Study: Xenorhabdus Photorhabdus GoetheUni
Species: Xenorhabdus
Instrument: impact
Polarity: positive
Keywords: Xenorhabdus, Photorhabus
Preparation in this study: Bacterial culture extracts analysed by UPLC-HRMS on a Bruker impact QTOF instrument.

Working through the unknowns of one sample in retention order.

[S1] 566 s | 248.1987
tall (over 30%): 100.074; 105.068 [C8H9+ (loss of C8H17NO)]; 109.099 [C8H13+ (loss of C8H13NO)]; 117.068 [C9H9+ (loss of C7H17NO)]; 120.080 [C8H10N+ (loss of C8H16O)]; 131.085 [C10H11+ (loss of C6H15NO)]; 248.199 [C16H26NO+ precursor]. medium (10 to 30%): 95.084 [C7H11+ (loss of C9H15NO)]; 97.064 [C6H9O+ (loss of C10H17N)]; 107.084 [C8H11+ (loss of C8H15NO)]; 133.100 [C10H13+ (loss of C6H13NO)]; 135.116 [C10H15+ (loss of C6H11NO)]; 153.125; 157.101.
-> Tentatively 10-phenyldecanamide, NC(=O)CCCCCCCCCc1ccccc1 (C16H25NO, [M+H]+). Likely class: Benzene and substituted derivatives.
Candidates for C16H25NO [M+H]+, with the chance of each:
- 10-phenyldecanamide, NC(=O)CCCCCCCCCc1ccccc1 (0.63)
- not listed (0.37)

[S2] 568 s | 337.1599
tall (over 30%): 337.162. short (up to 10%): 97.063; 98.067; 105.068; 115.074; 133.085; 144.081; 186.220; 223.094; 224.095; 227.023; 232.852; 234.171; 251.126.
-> Small ions: 133.085 C6H13O3+, 115.074 C6H11O2+, 105.068 C8H9+. Possible markers: 133.085 (polyethylene glycol unit).

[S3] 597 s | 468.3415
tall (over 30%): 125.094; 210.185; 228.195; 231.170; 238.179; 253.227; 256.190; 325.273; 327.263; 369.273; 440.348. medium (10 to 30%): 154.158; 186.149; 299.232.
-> Likely Xefoampeptide D, CCCCC1CC(=O)NC(CC(C)C)C(=O)NC(CC(C)C)C(=O)NC(C(C)(C)C)C(=O)O1 or a close isomer (C25H45N3O5, [M+H]+).

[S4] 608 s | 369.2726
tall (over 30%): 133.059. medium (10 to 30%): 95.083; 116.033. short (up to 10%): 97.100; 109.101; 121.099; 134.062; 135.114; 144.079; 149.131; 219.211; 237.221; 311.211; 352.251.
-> Formula candidates: C20H37N2O4+ 0.45. Small ions: 149.131 C11H17+, 144.079 C10H10N+, 116.033 C4H6NO3+, 109.101 C8H13+.

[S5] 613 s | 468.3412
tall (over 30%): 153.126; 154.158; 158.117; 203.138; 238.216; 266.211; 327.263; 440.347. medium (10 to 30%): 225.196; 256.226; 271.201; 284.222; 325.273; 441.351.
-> Tentative composition C25H46N3O5+. This ion alone may not settle the call.

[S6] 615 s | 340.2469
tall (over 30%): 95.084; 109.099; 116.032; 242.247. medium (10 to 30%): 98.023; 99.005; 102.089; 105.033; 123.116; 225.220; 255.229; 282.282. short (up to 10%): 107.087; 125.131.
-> Small ions: 98.023 C4H4NO2+.

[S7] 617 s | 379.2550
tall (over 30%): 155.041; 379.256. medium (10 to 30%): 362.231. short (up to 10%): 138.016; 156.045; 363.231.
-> Formula candidates: C19H36N2NaO4+ 0.98. The first would be C19H36N2O4 as [M+Na]+.

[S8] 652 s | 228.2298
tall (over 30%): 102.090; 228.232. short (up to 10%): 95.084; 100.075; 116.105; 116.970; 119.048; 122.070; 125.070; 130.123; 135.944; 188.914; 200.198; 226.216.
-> Small ions: 100.075 C5H10NO+.

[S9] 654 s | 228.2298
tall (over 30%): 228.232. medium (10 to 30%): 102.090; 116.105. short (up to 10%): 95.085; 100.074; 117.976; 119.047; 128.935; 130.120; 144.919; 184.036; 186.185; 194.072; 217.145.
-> Not annotated.

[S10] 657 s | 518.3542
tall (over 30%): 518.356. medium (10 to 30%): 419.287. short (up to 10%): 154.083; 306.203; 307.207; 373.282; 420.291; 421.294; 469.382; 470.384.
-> Formula candidates: C27H49N3NaO5+ 0.12.

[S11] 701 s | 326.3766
tall (over 30%): 326.377 [C22H48N+ precursor]. medium (10 to 30%): 186.221 [C12H28N+ (loss of C10H20)]. short (up to 10%): 95.083; 101.058; 118.085; 184.205 [C12H26N+ (loss of C10H22)]; 187.224.
-> The ion is C22H48N+. Likely class: Organonitrogen compounds. A better scan would help confirm this.

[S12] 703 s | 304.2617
tall (over 30%): 105.068 [C8H9+ (loss of C12H25NO)]. medium (10 to 30%): 122.095 [C8H12N+ (loss of C12H22O)]; 304.262 [C20H34NO+ precursor]. short (up to 10%): 103.052; 106.071.
-> Ion C20H34NO+, likely [M+H]+ of C20H33NO; structure open. A better scan would help confirm this.
Candidates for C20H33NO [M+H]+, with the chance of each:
- Phenylethylamide 303.3, CCCCCCCCCCCC(=O)NCCc1ccccc1 (0.19)
- not listed (0.81)

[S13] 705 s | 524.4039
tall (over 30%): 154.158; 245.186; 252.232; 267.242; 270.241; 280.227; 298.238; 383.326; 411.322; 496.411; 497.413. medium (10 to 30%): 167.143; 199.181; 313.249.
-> Tentative composition C29H54N3O5+. This ion alone may not settle the call.

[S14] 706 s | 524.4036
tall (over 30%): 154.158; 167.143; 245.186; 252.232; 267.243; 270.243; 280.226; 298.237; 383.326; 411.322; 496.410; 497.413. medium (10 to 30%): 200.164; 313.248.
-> Tentative composition C29H54N3O5+. This ion alone may not settle the call.

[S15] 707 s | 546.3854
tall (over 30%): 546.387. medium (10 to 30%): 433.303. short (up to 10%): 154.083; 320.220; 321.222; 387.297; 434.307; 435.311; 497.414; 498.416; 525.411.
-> Formula candidates: C29H53N3NaO5+ 0.10.
